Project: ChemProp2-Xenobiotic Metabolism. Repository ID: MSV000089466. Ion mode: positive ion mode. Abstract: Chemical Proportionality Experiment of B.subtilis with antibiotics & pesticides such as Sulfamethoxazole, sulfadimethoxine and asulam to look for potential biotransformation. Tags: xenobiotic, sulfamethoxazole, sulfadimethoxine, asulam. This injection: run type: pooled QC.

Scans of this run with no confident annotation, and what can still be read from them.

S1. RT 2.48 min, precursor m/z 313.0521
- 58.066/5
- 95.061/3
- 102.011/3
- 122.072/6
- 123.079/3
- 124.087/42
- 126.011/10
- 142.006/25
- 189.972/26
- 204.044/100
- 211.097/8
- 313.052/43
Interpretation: The ion is C12H14ClN4O2S+.

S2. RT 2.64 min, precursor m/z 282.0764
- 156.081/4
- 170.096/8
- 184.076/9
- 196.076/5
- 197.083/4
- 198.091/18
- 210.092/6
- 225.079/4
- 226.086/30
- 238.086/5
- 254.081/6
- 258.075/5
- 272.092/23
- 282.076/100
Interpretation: Losses from the precursor: CO to 254.081, CO2 to 238.086, C3H2O3 to 196.076. Small ions: 156.081 C11H10N+.

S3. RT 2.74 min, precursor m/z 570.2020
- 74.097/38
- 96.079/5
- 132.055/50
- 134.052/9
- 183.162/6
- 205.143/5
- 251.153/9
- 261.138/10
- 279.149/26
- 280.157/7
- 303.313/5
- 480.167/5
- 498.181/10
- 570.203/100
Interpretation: Small ions: 74.097 C4H12N+. Candidate ion formulas, none certain: C31H34NNaO6P+ (score 0.09, explains 75%).

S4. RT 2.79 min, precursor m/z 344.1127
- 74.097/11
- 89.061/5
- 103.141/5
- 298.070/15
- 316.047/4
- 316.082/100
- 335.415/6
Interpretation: C18H18NO6+; most likely C18H17NO6 as [M+H]+. No structure assigned.
Peak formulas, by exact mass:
  316.082 = C16H14NO6+ loss of C2H4
  89.061 = C4H9O2+

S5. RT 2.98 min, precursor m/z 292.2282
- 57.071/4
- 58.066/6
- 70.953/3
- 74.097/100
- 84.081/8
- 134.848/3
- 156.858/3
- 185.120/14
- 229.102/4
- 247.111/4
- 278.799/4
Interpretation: The ion is C18H30NO2+. A better scan would help confirm this.
Peak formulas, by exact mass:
  84.081 = C5H10N+
  74.097 = C4H12N+
  58.066 = C3H8N+

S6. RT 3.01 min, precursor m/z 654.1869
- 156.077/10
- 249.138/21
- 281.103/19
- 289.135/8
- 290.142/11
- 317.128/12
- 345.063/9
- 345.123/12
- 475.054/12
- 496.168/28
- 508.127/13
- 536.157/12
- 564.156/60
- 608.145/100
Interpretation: Losses from the precursor: C2H6O to 608.145. Small ions: 156.077 C6H10N3O2+.

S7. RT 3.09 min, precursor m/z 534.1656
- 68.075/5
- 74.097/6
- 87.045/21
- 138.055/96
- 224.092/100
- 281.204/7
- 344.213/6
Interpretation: Small ions: 138.055 C7H8NO2+, 87.045 C4H7O2+, 74.097 C4H12N+. Candidate ion formulas, none certain: C28H30ClNNaO6+ (score 0.10, explains 94%).

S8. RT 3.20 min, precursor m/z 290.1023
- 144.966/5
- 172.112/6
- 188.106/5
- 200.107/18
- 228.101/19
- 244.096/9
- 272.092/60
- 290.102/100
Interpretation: C15H16NO5+; most likely C15H15NO5 as [M+H]+. No structure assigned.
Peak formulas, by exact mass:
  290.102 = precursor
  272.092 = C15H14NO4+ loss of H2O
  228.101 = C14H14NO2+ loss of CH2O3
  200.107 = C13H14NO+ loss of C2H2O4
  172.112 = C12H14N+ loss of C3H2O5
